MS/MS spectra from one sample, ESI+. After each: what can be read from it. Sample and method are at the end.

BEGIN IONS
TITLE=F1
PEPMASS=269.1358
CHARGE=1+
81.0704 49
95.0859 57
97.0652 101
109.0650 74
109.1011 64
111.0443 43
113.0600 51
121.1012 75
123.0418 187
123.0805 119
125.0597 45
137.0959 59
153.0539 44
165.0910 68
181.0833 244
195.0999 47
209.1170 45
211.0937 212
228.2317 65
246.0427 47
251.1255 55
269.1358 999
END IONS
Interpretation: C12H22NaO5+; most likely C12H22O5 as [M+Na]+. No structure assigned. Estimated probability 0.89. Elutes at 14.8 min.
Assigned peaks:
- m/z 81.0704 C6H9+
- m/z 95.0859 C7H11+
- m/z 97.0652 C6H9O+
- m/z 109.0650 C7H9O+
- m/z 109.1011 C8H13+
- m/z 111.0443 C6H7O2+
- m/z 113.0600 C6H9O2+
- m/z 123.0418 C5H8NaO2+
- m/z 125.0597 C7H9O2+
- m/z 137.0959 C9H13O+
- m/z 153.0539 C6H10NaO3+
- m/z 165.0910 C10H13O2+
- m/z 195.0999 C9H16NaO3+
- m/z 209.1170 C10H18NaO3+
- m/z 251.1255 C12H20NaO4+
- m/z 269.1358 C12H22NaO5+ precursor

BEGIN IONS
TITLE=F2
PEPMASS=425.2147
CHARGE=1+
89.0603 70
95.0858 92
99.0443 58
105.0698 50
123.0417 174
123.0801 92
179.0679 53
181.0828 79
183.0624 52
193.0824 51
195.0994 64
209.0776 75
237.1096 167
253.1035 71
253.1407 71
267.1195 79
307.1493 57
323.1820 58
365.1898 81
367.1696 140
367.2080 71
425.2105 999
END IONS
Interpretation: Fragments with one fitting formula: 105.0698 C8H9+, 95.0858 C7H11+, 89.0603 C4H9O2+. Elutes at 14.7 min.

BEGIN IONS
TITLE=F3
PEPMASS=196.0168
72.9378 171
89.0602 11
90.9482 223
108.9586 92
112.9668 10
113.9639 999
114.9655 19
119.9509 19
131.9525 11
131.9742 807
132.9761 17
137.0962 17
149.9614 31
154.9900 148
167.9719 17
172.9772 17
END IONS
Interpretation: Reads as inorganic or metal-containing ion. Estimated probability 0.80. Elutes at 14.7 min.

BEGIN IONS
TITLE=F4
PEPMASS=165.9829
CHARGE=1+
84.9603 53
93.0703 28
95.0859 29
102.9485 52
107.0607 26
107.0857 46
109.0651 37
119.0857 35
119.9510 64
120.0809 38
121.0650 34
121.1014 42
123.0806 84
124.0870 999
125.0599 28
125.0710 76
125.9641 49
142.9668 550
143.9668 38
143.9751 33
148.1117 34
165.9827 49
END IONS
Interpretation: Reads as inorganic or metal-containing ion. This scan alone may not settle the call. Estimated probability 0.66. Elutes at 14.8 min.

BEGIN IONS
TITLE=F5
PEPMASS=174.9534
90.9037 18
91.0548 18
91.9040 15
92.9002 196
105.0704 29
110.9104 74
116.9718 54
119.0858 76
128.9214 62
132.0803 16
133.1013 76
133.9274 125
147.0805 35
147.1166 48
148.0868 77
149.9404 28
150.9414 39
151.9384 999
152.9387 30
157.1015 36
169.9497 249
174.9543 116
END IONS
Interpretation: Reads as inorganic or metal-containing ion. Estimated probability 0.80. Elutes at 14.7 min.

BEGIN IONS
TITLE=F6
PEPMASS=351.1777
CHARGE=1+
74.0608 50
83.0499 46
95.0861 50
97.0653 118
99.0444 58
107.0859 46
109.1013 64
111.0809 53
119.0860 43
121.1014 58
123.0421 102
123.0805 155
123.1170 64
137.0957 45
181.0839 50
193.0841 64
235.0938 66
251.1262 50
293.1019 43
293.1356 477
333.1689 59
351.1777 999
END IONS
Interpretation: Tentative composition C17H28NaO6+. This scan alone may not settle the call. Estimated probability 0.81. Elutes at 14.7 min.
Assigned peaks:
- m/z 83.0499 C5H7O+
- m/z 95.0861 C7H11+
- m/z 97.0653 C6H9O+
- m/z 99.0444 C5H7O2+
- m/z 107.0859 C8H11+
- m/z 109.1013 C8H13+
- m/z 111.0809 C7H11O+
- m/z 119.0860 C9H11+
- m/z 123.0421 C5H8NaO2+
- m/z 123.1170 C9H15+
- m/z 181.0839 C8H14NaO3+
- m/z 193.0841 C9H14NaO3+
- m/z 251.1262 C12H20NaO4+
- m/z 293.1019 C13H18NaO6+
- m/z 333.1689 C17H26NaO5+
- m/z 351.1777 C17H28NaO6+ precursor

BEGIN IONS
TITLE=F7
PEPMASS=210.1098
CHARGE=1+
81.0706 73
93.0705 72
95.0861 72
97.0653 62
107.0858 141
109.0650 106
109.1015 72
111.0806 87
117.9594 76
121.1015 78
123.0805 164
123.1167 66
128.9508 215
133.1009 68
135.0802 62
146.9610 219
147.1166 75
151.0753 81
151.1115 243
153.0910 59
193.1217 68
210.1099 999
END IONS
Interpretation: Fragments with one fitting formula: 109.1015 C8H13+, 95.0861 C7H11+, 81.0706 C6H9+. Elutes at 14.7 min.

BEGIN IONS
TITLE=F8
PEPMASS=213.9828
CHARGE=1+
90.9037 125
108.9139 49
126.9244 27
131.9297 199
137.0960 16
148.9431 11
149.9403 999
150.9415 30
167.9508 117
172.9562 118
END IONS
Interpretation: Reads as inorganic or metal-containing ion. Estimated probability 0.80. Elutes at 14.8 min.

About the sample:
Listed for the study as a whole: Synechococcus, environmental samples
Mass spectrometer: Q Exactive
Sample: method: Pos mode, MS2
Project: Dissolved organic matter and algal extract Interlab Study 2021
